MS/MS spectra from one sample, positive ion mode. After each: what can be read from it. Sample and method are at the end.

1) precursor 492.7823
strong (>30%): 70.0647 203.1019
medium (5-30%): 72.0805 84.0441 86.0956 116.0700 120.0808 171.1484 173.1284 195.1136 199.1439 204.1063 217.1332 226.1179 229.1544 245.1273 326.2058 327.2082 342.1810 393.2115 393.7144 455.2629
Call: Low-mass fragments fit 120.0808 C8H10N+, 116.0700 C5H10NO2+, 86.0956 C5H12N+, 84.0441 C4H6NO+, 72.0805 C4H10N+, 70.0647 C4H8N+. No formula scored well. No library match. Retention time: 350 s.

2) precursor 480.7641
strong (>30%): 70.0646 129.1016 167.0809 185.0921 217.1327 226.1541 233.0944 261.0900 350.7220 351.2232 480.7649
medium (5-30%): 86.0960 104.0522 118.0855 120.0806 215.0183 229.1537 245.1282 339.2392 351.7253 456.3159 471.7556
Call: Low-mass fragments fit 120.0806 C8H10N+, 118.0855 C5H12NO2+, 86.0960 C5H12N+, 70.0646 C4H8N+. No formula scored well. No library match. Retention time: 350 s.

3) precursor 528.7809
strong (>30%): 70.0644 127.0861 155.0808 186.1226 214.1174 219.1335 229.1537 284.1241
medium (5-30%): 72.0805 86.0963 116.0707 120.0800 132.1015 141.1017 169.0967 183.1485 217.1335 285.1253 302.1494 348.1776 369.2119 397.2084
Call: Low-mass fragments fit 120.0800 C8H10N+, 116.0707 C5H10NO2+, 86.0963 C5H12N+, 72.0805 C4H10N+, 70.0644 C4H8N+. No formula scored well. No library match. Retention time: 351 s.

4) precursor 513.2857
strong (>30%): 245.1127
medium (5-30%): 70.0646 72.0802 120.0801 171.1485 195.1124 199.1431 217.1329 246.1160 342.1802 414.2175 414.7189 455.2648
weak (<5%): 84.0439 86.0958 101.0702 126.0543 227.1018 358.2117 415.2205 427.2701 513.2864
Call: Low-mass fragments fit 120.0801 C8H10N+, 72.0802 C4H10N+, 70.0646 C4H8N+. No formula scored well. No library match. Retention time: 352 s.

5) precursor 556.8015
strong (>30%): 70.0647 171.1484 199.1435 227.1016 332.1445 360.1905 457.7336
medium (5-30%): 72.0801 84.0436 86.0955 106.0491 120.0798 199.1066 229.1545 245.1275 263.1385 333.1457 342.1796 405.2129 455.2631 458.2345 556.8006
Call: Low-mass fragments fit 106.0491 C3H8NO3+, 86.0955 C5H12N+, 72.0801 C4H10N+, 70.0647 C4H8N+. No formula scored well. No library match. Retention time: 352 s.

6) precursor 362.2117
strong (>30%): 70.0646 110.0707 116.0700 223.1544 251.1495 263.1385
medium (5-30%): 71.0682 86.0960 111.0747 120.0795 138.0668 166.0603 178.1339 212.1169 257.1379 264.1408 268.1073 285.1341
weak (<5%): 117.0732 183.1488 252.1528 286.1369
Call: Low-mass fragments fit 116.0700 C5H10NO2+, 86.0960 C5H12N+, 70.0646 C4H8N+. No formula scored well. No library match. Retention time: 353 s.

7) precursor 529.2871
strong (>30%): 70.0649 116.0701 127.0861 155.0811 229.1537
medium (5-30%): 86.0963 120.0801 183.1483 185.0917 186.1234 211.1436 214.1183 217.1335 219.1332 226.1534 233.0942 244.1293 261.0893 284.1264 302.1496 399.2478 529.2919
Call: Ion formula probably C26H45N2O7S+. This spectrum alone may not be enough to confirm it. Retention time: 354 s.
Fragment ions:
529.2919 C26H45N2O7S+ precursor
284.1264 C17H18NO3+
219.1332 C9H19N2O4+
217.1335 C13H17N2O+
211.1436 C11H19N2O2+
185.0917 C8H13N2O3+
155.0811 C7H11N2O2+
127.0861 C6H11N2O+
120.0801 C8H10N+
116.0701 C5H10NO2+
86.0963 C5H12N+
70.0649 C4H8N+

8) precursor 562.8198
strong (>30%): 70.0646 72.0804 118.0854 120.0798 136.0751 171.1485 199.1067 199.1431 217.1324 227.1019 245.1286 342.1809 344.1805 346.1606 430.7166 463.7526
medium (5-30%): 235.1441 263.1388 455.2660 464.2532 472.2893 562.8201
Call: Low-mass fragments fit 118.0854 C5H12NO2+, 72.0804 C4H10N+, 70.0646 C4H8N+. No formula scored well. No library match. Retention time: 355 s.

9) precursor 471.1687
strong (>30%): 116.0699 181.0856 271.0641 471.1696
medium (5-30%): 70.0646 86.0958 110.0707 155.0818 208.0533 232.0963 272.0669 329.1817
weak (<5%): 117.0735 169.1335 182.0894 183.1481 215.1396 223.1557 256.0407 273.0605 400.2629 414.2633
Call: Low-mass fragments fit 116.0699 C5H10NO2+, 86.0958 C5H12N+, 70.0646 C4H8N+. No formula scored well. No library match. Retention time: 361 s.

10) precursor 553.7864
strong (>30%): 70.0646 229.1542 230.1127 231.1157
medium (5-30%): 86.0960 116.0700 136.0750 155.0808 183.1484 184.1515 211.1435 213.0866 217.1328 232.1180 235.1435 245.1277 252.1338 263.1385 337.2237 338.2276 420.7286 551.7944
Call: Low-mass fragments fit 116.0700 C5H10NO2+, 86.0960 C5H12N+, 70.0646 C4H8N+. No formula scored well. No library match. Retention time: 361 s.

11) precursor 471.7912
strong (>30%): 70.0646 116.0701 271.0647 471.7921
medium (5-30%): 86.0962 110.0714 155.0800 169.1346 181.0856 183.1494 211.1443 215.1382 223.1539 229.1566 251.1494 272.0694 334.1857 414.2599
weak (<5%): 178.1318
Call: Low-mass fragments fit 116.0701 C5H10NO2+, 86.0962 C5H12N+, 70.0646 C4H8N+. No formula scored well. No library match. Retention time: 363 s.

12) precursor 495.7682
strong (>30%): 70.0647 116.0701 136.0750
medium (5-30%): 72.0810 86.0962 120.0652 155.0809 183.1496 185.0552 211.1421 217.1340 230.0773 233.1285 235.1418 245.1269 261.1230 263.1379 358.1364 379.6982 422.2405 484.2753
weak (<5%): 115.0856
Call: Low-mass fragments fit 120.0652 C4H10NO3+, 116.0701 C5H10NO2+, 86.0962 C5H12N+, 72.0810 C4H10N+, 70.0647 C4H8N+. No formula scored well. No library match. Retention time: 364 s.

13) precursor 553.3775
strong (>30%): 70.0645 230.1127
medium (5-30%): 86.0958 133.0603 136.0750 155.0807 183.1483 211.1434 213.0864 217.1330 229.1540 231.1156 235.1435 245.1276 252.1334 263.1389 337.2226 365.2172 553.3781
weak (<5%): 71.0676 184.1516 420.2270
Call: Low-mass fragments fit 86.0958 C5H12N+, 70.0645 C4H8N+. No formula scored well. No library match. Retention time: 365 s.

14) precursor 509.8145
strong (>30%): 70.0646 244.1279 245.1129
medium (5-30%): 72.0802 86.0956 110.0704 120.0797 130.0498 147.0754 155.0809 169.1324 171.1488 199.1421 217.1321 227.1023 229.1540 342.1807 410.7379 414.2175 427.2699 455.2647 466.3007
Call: Low-mass fragments fit 86.0956 C5H12N+, 72.0802 C4H10N+, 70.0646 C4H8N+. No formula scored well. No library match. Retention time: 365 s.

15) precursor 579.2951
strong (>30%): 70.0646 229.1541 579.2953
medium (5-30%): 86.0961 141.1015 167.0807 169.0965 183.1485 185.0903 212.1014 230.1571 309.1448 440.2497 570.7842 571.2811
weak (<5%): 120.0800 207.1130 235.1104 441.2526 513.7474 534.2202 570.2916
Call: Low-mass fragments fit 86.0961 C5H12N+, 70.0646 C4H8N+. No formula scored well. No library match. Retention time: 367 s.

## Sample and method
Source: Burkholderia
Mass spectrometer: impact
This injection: strain: Burkholderia cenocepacia C5424; time: 24 h; extract: solid-phase extraction; medium: LB
Study: Burkholderia trimethoprim LB
Tags: Burkholderia, Trimethoprim
